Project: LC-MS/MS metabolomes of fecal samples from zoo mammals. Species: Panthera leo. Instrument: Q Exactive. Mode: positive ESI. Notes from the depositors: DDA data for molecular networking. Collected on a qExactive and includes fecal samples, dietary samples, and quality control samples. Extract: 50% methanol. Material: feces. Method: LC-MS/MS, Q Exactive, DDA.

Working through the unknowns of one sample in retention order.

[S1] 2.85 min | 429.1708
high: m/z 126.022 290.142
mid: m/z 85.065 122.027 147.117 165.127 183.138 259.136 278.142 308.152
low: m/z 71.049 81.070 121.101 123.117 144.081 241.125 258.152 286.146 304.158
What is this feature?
Tentative formulas, best first: C16H33N2O7S2+ (score 0.08, explains 100%). By mass alone: 165.127 C11H17O+, 147.117 C11H15+, 85.065 C5H9O+.

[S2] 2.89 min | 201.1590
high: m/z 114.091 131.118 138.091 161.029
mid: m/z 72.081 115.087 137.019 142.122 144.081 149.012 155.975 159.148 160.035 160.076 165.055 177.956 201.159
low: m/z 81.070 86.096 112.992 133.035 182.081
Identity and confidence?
Likely formula C10H20N2O2 ([M+H]+, ion C10H21N2O2+). Estimated probability 0.84.
Peak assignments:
  201.159: C10H21N2O2+ precursor
  159.148: C8H19N2O+
  142.122: C8H16NO+
  138.091: C8H12NO+
  131.118: C6H15N2O+
  115.087: C5H11N2O+
  114.091: C6H12NO+
  86.096: C5H12N+
  81.070: C6H9+
  72.081: C4H10N+

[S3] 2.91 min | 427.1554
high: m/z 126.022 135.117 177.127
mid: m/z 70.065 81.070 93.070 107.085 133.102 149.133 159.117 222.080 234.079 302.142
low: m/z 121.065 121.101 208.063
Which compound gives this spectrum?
By mass alone: 159.117 C12H15+, 149.133 C11H17+, 135.117 C10H15+, 133.102 C10H13+, 107.085 C8H11+, 93.070 C7H9+, 81.070 C6H9+, 70.065 C4H8N+.

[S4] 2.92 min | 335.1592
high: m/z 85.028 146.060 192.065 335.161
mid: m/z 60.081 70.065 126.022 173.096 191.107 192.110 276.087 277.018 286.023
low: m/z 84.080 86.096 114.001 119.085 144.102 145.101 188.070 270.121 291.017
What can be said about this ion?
Tentative composition C17H23N2O5+. Estimated probability 0.66.
Peak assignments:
  335.161: C17H23N2O5+ precursor
  276.087: C14H14NO5+
  192.065: C10H10NO3+
  191.107: C12H15O2+
  188.070: C11H10NO2+
  173.096: C12H13O+
  146.060: C9H8NO+
  145.101: C11H13+
  144.102: C7H14NO2+
  85.028: C4H5O2+
  70.065: C4H8N+
  60.081: C3H10N+

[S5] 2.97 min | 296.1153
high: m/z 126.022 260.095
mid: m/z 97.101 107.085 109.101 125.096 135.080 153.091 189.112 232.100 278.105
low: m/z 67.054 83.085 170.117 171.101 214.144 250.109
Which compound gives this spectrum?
[M+H]+ of C11H21NO6S; best candidate, uncertain: azelaoyltaurine, O=C(O)CCCCCCCC(=O)NCCS(=O)(=O)O. Estimated probability 0.61.
Peak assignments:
  278.105: C11H20NO5S+
  260.095: C11H18NO4S+
  232.100: C10H18NO3S+
  189.112: C9H17O4+
  153.091: C9H13O2+
  135.080: C9H11O+
  126.022: C2H8NO3S+
  125.096: C8H13O+
  109.101: C8H13+
  107.085: C8H11+
  97.101: C7H13+
  67.054: C5H7+
Possible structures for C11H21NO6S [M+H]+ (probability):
  azelaoyltaurine, O=C(O)CCCCCCCC(=O)NCCS(=O)(=O)O, p=0.61
  not listed, p=0.39

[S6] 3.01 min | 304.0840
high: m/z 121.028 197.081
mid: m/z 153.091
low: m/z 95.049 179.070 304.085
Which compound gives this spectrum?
Tentative formulas, best first: C12H18NO6S+ (score 0.88, explains 100%). Top candidate: [M+H]+ of C12H17NO6S. If C12H18NO6S+: peaks explained: 197.081 C10H13O4+, 153.091 C9H13O2+, 121.028 C7H5O2+.

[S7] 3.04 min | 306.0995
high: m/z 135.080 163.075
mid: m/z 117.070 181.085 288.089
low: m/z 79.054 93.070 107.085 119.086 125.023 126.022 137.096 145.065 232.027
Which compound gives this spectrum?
Tentative composition C12H20NO6S+. A better scan would help confirm this. Estimated probability 0.89.
Peak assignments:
  288.089: C12H18NO5S+
  163.075: C10H11O2+
  145.065: C10H9O+
  137.096: C9H13O+
  135.080: C9H11O+
  126.022: C2H8NO3S+
  125.023: C6H5O3+
  117.070: C9H9+

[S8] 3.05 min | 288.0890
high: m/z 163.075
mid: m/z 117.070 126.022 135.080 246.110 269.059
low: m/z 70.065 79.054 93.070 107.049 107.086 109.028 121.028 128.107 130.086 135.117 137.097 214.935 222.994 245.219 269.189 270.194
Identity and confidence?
Likely formula C12H17NO5S ([M+H]+, ion C12H18NO5S+). Estimated probability 0.73.
Peak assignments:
  163.075: C10H11O2+
  135.080: C9H11O+
  126.022: C2H8NO3S+
  121.028: C7H5O2+
  117.070: C9H9+
  79.054: C6H7+

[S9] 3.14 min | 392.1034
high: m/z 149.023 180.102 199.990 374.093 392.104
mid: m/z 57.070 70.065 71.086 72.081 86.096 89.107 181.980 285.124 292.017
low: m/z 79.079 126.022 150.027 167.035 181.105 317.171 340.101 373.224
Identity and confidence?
By mass alone: 89.107 C4H13N2+, 86.096 C5H12N+, 72.081 C4H10N+, 71.086 C5H11+, 70.065 C4H8N+, 57.070 C4H9+.

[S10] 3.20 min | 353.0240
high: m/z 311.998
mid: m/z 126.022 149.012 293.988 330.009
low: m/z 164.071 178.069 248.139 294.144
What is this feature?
Tentative formulas, best first: C10H11N4NaO7P+ (score 0.22, explains 63%).

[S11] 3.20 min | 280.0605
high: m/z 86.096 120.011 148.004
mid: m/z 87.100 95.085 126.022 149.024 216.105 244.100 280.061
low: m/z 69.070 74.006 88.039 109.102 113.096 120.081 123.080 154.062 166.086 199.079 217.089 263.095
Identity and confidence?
By mass alone: 86.096 C5H12N+.

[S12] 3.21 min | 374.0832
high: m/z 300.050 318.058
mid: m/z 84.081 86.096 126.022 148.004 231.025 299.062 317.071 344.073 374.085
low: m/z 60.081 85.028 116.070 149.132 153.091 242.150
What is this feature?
Tentative formulas, best first: C16H17NNaO8+ (score 0.69, explains 72%). Top candidate: [M+Na]+ of C16H17NO8. If C16H17NNaO8+: assigned ions: 344.073 C15H15NNaO7+, 318.058 C13H13NNaO7+, 300.050 C15H10NO6+, 116.070 C5H10NO2+, 86.096 C5H12N+, 84.081 C5H10N+. Mass differences fit CH2O to 344.073.

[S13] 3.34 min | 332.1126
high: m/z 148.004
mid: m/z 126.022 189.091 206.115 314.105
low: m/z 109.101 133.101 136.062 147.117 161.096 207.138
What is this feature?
Likely formula C12H23NO6S ([M+Na]+, ion C12H23NNaO6S+). Estimated probability 0.79.
Peak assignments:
  206.115: C10H17NNaO2+
  148.004: C2H7NNaO3S+
  126.022: C2H8NO3S+
Possible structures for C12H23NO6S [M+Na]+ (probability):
  O=C(O)CCCCCCCCC(=O)NCCS(=O)(=O)O (in silico), p=0.12
  not listed, p=0.88

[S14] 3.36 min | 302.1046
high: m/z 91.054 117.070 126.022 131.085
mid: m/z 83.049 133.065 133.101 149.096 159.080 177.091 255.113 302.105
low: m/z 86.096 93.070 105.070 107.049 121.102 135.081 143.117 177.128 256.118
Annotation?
Likely formula C13H19NO5S ([M+H]+, ion C13H20NO5S+). Estimated probability 0.87.
Peak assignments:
  302.105: C13H20NO5S+ precursor
  177.091: C11H13O2+
  159.080: C11H11O+
  149.096: C10H13O+
  133.101: C10H13+
  133.065: C9H9O+
  131.085: C10H11+
  126.022: C2H8NO3S+
  117.070: C9H9+
  105.070: C8H9+
  91.054: C7H7+
  83.049: C5H7O+

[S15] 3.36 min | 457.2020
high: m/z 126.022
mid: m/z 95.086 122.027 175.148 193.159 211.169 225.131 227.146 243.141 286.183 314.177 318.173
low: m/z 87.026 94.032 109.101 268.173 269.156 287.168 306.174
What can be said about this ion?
Tentative formulas, best first: C18H37N2O7S2+ (score 0.08, explains 93%). By mass alone: 95.086 C7H11+.

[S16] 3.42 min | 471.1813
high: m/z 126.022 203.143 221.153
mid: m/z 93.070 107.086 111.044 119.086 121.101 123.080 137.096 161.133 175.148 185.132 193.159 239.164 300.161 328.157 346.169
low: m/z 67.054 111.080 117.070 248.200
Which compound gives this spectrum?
By mass alone: 161.133 C12H17+, 137.096 C9H13O+, 123.080 C8H11O+, 121.101 C9H13+, 119.086 C9H11+, 111.044 C6H7O2+, 107.086 C8H11+, 93.070 C7H9+.

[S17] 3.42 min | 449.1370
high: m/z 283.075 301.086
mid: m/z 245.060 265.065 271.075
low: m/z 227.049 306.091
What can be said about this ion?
Tentative formulas, best first: C29H21O5+ (score 0.78, explains 92%). If C29H21O5+: fragments: 301.086 C20H13O3+, 283.075 C20H11O2+, 271.075 C19H11O2+, 245.060 C17H9O2+.

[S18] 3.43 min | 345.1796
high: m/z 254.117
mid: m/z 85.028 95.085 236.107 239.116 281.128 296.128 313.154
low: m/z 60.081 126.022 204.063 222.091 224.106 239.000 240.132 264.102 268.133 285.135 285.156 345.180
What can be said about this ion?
Tentative formulas, best first: C19H25N2O4+ (score 0.69, explains 71%). Top candidate: [M+H]+ of C19H24N2O4. If C19H25N2O4+: main product ions: 313.154 C18H21N2O3+, 296.128 C18H18NO3+, 281.128 C17H17N2O2+, 254.117 C16H16NO2+, 236.107 C16H14NO+, 95.085 C7H11+, 85.028 C4H5O2+. Mass differences fit CH4O to 313.154, C3H9NO2 to 254.117.

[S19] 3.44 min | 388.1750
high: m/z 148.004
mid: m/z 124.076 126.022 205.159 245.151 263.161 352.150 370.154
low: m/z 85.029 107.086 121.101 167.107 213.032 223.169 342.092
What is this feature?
Tentative composition C16H31NNaO6S+. Estimated probability 0.74.
Peak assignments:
  263.161: C14H24NaO3+
  205.159: C14H21O+
  148.004: C2H7NNaO3S+
  126.022: C2H8NO3S+
  124.076: C7H10NO+

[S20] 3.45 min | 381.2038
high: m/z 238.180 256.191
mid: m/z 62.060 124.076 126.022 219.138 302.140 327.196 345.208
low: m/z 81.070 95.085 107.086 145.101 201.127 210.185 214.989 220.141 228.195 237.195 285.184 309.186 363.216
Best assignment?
Tentative composition C16H33N2O6S+. Estimated probability 0.54.
Peak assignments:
  256.191: C14H26NO3+
  238.180: C14H24NO2+
  228.195: C13H26NO2+
  219.138: C14H19O2+
  201.127: C14H17O+
  126.022: C2H8NO3S+
  124.076: C7H10NO+
  62.060: C2H8NO+

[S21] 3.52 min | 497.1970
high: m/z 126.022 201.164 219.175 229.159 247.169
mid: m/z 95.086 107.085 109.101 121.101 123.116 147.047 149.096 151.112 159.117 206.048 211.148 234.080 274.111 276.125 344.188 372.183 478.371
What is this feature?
By mass alone: 159.117 C12H15+, 151.112 C10H15O+, 149.096 C10H13O+, 123.116 C9H15+, 121.101 C9H13+, 109.101 C8H13+, 107.085 C8H11+, 95.086 C7H11+.

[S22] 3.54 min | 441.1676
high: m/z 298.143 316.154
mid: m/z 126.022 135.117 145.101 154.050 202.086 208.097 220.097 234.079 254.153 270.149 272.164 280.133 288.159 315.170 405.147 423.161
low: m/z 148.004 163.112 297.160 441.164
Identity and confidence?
Tentative composition C20H29N2O7S+. Estimated probability 0.54.
Peak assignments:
  441.164: C20H29N2O7S+ precursor
  405.147: C20H25N2O5S+
  316.154: C18H22NO4+
  315.170: C18H23N2O3+
  298.143: C18H20NO3+
  297.160: C18H21N2O2+
  288.159: C17H22NO3+
  280.133: C18H18NO2+
  272.164: C17H22NO2+
  270.149: C17H20NO2+
  254.153: C17H20NO+
  234.079: C9H16NO4S+
  220.097: C12H14NO3+
  208.097: C11H14NO3+
  202.086: C12H12NO2+
  163.112: C11H15O+
  154.050: C7H8NO3+
  145.101: C11H13+
  135.117: C10H15+
  126.022: C2H8NO3S+
